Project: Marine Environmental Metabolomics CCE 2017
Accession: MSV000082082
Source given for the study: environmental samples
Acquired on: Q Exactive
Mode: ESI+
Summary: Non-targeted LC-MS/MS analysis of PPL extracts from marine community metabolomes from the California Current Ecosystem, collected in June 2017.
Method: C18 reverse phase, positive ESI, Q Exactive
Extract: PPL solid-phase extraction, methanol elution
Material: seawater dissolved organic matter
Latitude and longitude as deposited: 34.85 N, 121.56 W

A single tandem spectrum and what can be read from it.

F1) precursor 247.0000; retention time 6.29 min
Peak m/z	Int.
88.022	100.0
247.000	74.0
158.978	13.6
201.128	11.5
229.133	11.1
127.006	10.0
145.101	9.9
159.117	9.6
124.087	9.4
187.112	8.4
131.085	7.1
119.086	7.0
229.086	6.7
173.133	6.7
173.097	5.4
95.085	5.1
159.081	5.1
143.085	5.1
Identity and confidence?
Tentative composition C6H12N2NaOS3+.
Fragment ions: 247.000 = precursor; 88.022 = C3H6NS+
Chance of each structure for C6H12N2OS3 [M+Na]+: 0.07 CN(C)C(=O)SSC(=S)N(C)C; 0.03 CN(C)C(=S)OSC(=S)N(C)C (in silico); 0.03 CN(C)C(=S)S(=O)C(=S)N(C)C (in silico); 0.87 none of these
